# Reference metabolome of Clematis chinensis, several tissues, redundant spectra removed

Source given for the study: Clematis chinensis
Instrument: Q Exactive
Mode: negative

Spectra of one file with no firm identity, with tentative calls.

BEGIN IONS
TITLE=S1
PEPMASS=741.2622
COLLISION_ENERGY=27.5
59.0138 7 C2H3O2-
69.0775 5
71.0138 6 C3H3O2-
73.0295 2
83.0141 2
85.0296 4
101.0244 6 C4H5O3-
121.0298 2
125.0244 2
132.0218 3
133.0297 44 C8H5O2-
134.0377 8
135.0455 20 C8H7O2-
137.0247 2
149.0975 2
161.0246 100 C9H5O3-
162.0283 3
166.0637 12 C9H10O3-•
177.0193 2
179.0354 12 C9H7O4-
181.0872 9 C10H13O3-
343.1395 3
397.1127 7 C18H21O10-
741.2617 89 C34H45O18- (precursor)
END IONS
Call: Likely formula C34H46O18 ([M-H]-, ion C34H45O18-).

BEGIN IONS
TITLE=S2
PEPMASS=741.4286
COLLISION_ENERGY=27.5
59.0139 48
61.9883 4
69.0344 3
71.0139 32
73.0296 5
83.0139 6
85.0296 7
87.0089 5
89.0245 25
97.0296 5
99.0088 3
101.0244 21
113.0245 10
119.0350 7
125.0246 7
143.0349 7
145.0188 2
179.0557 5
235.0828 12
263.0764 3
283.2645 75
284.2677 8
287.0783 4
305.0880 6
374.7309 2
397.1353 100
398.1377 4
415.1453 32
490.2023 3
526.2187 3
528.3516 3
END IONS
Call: Small ions: 125.0246 C6H5O3-, 113.0245 C5H5O3-, 101.0244 C4H5O3-, 97.0296 C5H5O2-, 89.0245 C3H5O3-, 85.0296 C4H5O2-, 83.0139 C4H3O2-, 71.0139 C3H3O2-, 59.0139 C2H3O2-. Often a marker: 89.0245 (lactate); isomers are possible. No confident formula. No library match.

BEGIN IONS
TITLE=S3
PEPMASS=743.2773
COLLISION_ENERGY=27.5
59.0139 35 C2H3O2-
61.9883 2
71.0139 22 C3H3O2-
73.0297 3
83.0140 2
85.0296 7 C4H5O2-
87.0088 3
89.0246 17 C3H5O3-
95.0138 2
101.0245 11 C4H5O3-
113.0248 7 C5H5O3-
119.0351 8 C4H7O4-
161.0448 2
179.0562 3
282.0904 4
285.0413 3
295.0967 3
311.0920 3
323.0951 3
326.1164 9
327.1230 5 C19H19O5-
341.1404 9 C20H21O5-
355.1190 4
488.1667 5
503.1927 100 C26H31O10-
504.1956 10
END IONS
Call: Likely formula C32H44O16 ([M+CH3COO]-, ion C34H47O18-).

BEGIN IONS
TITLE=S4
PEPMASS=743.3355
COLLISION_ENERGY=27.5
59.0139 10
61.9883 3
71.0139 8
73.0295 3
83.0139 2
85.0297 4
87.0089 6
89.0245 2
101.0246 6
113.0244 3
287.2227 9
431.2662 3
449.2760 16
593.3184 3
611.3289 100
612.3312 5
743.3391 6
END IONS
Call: Small ions: 101.0246 C4H5O3-, 87.0089 C3H3O3-, 71.0139 C3H3O2-, 59.0139 C2H3O2-. No confident formula. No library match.

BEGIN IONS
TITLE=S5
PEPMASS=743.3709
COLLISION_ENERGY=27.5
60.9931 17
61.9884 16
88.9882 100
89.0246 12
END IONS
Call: Small ions: 89.0246 C3H5O3-. Formula candidates: C46H51N2O7-, score 0.14. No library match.

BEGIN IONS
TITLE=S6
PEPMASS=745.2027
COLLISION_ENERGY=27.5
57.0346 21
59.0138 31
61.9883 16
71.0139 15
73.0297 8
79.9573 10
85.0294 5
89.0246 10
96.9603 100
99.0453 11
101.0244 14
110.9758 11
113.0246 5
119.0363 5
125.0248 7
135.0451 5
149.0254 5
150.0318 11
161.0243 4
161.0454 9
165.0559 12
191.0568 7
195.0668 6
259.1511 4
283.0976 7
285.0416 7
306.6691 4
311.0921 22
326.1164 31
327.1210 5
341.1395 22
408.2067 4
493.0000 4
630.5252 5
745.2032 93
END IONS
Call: Small ions: 125.0248 C6H5O3-, 101.0244 C4H5O3-, 99.0453 C5H7O2-, 89.0246 C3H5O3-, 85.0294 C4H5O2-, 73.0297 C3H5O2-, 71.0139 C3H3O2-, 59.0138 C2H3O2-, 57.0346 C3H5O-. No confident formula. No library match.

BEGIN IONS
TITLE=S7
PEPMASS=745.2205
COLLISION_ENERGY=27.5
59.0139 4 C2H3O2-
71.0139 6 C3H3O2-
85.0296 8 C4H5O2-
95.0141 3
113.0247 11 C5H5O3-
132.0221 3
133.0298 40 C8H5O2-
135.0455 12 C8H7O2-
161.0247 100 C9H5O3-
162.0279 3
175.0408 2
179.0353 18 C9H7O4-
201.0559 2
203.0353 10 C11H7O4-
217.0512 3
233.0455 5 C12H9O5-
245.0458 30 C13H9O5-
251.0562 3
305.0672 9 C15H13O7-
323.0778 12 C15H15O8-
649.1979 2
END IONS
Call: Likely formula C32H42O20 ([M-H]-, ion C32H41O20-). Likely class: Prenol lipids.
Possible structures for C31H40O18 [M+HCOO]- (probability): 15% Lavaudioside B, C=C1C(OC(=O)C=Cc2ccc(O)c(O)c2)CC2C(C(=O)OCC(O)C(O)C(O)C(O)CO)=COC(OC3OC(CO)C(O)C(O)C3O)C12; 85% something else

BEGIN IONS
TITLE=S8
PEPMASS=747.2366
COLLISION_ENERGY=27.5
59.0139 23 C2H3O2-
61.9884 7
69.0347 5 C4H5O-
71.0139 15 C3H3O2-
85.0297 3
85.0659 4 C5H9O-
87.0088 5 C3H3O3-
89.0245 13 C3H5O3-
92.0270 2
93.0347 31 C6H5O-
101.0246 10 C4H5O3-
113.0246 19 C5H5O3-
113.0609 6 C6H9O2-
115.0402 3
119.0351 5 C4H7O4-
131.0355 7 C5H7O4-
135.0453 3
136.0170 11 C7H4O3-•
137.0246 63 C7H5O3-
151.0403 4
157.0508 2
179.0352 35 C9H7O4-
209.0456 5 C10H9O5-
239.0562 19 C11H11O6-
275.0783 3
293.0880 37 C11H17O9-
299.0769 3
413.1091 100 C18H21O11-
414.1124 4
427.1251 20 C19H23O11-
435.1858 3
437.1103 2
575.1621 3
617.1746 8 C26H33O17-
747.2339 14 C32H43O20- (precursor)
END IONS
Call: Ion formula probably C32H43O20-.

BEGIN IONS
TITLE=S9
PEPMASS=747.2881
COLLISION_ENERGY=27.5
59.0139 100 C2H3O2-
61.9883 11
71.0139 51 C3H3O2-
73.0297 2
85.0296 9 C4H5O2-
87.0088 3
88.9883 6 C2HO4-
89.0245 64 C3H5O3-
95.0141 4
101.0245 29 C4H5O3-
113.0246 21 C5H5O3-
119.0352 31 C4H7O4-
122.0376 5
131.0356 4
143.0352 6 C6H7O4-
149.0247 11 C8H5O3-
149.0444 3
150.0325 31 C8H6O3-•
161.0455 4 C6H9O5-
165.0558 26 C9H9O3-
179.0564 11 C6H11O6-
195.0664 20 C10H11O4-
313.1097 2
326.0800 2
341.1031 11 C19H17O6-
356.1271 4
371.1499 20 C21H23O6-
519.2029 11 C30H31O8-
747.2776 3
END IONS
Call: Ion formula probably C37H47O16-.

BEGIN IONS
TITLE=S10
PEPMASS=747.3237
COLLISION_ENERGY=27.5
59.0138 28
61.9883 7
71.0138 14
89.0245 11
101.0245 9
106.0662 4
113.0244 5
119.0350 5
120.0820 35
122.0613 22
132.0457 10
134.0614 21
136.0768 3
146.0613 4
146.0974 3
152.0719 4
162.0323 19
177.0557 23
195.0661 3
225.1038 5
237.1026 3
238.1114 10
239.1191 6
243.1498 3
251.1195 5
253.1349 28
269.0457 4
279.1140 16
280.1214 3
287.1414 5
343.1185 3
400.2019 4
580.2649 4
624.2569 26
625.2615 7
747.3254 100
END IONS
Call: Small ions: 152.0719 C8H10NO2-, 146.0974 C10H12N-, 136.0768 C8H10NO-, 122.0613 C7H8NO-, 120.0820 C8H10N-, 113.0244 C5H5O3-, 106.0662 C7H8N-, 101.0245 C4H5O3-, 89.0245 C3H5O3-, 71.0138 C3H3O2-, 59.0138 C2H3O2-. Often a marker: 89.0245 (lactate); isomers are possible. No confident formula. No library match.

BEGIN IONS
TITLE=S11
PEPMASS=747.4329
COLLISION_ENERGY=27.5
59.0138 8 C2H3O2-
71.0137 3 C3H3O2-
73.0294 2 C3H5O2-
85.0295 2 C4H5O2-
87.0090 2 C3H3O3-
163.1748 1
192.0508 1
469.3355 7
515.9479 2
541.3527 2 C33H49O6-
583.3632 3 C35H51O7-
601.3683 2
747.4328 100 C41H63O12- (precursor)
END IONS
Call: Ion formula probably C41H63O12-.
Possible structures for C41H64O12 [M-H]- (probability): 13% CC1OC(OC2C(OC3CCC4(C)C(CCC5(C)C4CC=C4C6CC(C)(C)CCC6(C(=O)O)CCC45C)C3(C)C=O)OCC(O)C2O)C(O)C(O)C1O; 6% CC1OC(OC2C(OC3CCC4(C)C(CCC5(C)C4C(=O)C=C4C6CC(C)(C)CCC6(C(=O)O)CCC45C)C3(C)C)OCC(O)C2O)C(O)C(O)C1O; 81% something else

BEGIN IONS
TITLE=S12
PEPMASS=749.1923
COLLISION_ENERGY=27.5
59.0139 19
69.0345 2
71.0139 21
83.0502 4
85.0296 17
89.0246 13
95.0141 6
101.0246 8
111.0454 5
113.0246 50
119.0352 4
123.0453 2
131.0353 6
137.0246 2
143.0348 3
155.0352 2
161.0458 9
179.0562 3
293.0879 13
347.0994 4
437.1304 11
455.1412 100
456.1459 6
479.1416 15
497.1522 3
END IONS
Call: Formula candidates: C34H37O19-, score 0.87. Top candidate: [M-H]- of C34H38O19. If C34H37O19-: fragments: 479.1416 C19H27O14-, 455.1412 C17H27O14-, 437.1304 C17H25O13-, 347.0994 C14H19O10-, 293.0879 C11H17O9-, 161.0458 C6H9O5-, 131.0353 C5H7O4-, 113.0246 C5H5O3-, 111.0454 C6H7O2-, 101.0246 C4H5O3-, 95.0141 C5H3O2-, 89.0246 C3H5O3-, 85.0296 C4H5O2-, 83.0502 C5H7O-, 71.0139 C3H3O2-, 59.0139 C2H3O2-. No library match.

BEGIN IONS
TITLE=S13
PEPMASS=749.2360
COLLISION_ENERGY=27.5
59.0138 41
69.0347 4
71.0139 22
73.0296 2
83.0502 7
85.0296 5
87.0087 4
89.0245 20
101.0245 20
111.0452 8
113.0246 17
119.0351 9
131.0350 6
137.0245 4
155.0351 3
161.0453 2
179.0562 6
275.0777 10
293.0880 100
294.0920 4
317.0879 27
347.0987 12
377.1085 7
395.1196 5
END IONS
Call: Formula candidates: C28H45O23-, score 0.87; C41H37N2O12-, score 0.11. If C28H45O23-: main product ions: 395.1196 C15H23O12-, 377.1085 C15H21O11-, 347.0987 C14H19O10-, 317.0879 C13H17O9-, 293.0880 C11H17O9-, 275.0777 C11H15O8-, 179.0562 C6H11O6-, 131.0350 C5H7O4-, 119.0351 C4H7O4-, 113.0246 C5H5O3-, 111.0452 C6H7O2-, 101.0245 C4H5O3-, 89.0245 C3H5O3-, 85.0296 C4H5O2-, 83.0502 C5H7O-, 71.0139 C3H3O2-, 69.0347 C4H5O-, 59.0138 C2H3O2-. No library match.

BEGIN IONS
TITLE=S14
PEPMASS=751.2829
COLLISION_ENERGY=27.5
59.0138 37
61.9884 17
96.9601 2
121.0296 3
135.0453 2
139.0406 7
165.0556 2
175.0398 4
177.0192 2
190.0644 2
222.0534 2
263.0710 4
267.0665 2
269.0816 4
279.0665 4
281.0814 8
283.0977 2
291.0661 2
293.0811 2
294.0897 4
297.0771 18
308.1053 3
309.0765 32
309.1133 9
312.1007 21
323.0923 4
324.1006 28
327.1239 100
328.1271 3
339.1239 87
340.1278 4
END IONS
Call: Small ions: 139.0406 C7H7O3-, 59.0138 C2H3O2-. No confident formula. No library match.

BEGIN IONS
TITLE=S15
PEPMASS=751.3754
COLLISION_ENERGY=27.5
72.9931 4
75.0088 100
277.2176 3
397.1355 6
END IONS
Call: Formula candidates: C35H59O17-, score 0.90. If C35H59O17-: peaks explained: 397.1355 C15H25O12-, 75.0088 C2H3O3-, 72.9931 C2HO3-. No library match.

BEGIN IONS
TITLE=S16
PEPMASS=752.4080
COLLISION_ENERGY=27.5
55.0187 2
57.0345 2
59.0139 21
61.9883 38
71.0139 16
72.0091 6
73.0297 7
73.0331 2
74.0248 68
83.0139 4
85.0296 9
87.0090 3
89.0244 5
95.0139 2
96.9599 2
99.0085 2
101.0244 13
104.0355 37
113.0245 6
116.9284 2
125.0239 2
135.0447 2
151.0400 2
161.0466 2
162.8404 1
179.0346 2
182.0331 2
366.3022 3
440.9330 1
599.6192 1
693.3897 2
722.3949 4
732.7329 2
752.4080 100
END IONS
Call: Formula candidates: C35H62NO16-, score 0.78. If C35H62NO16-: main product ions: 722.3949 C34H60NO15-, 366.3022 C22H40NO3-, 113.0245 C5H5O3-, 104.0355 C3H6NO3-, 101.0244 C4H5O3-, 89.0244 C3H5O3-, 85.0296 C4H5O2-, 83.0139 C4H3O2-, 74.0248 C2H4NO2-, 73.0297 C3H5O2-, 72.0091 C2H2NO2-, 71.0139 C3H3O2-, 59.0139 C2H3O2-. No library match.
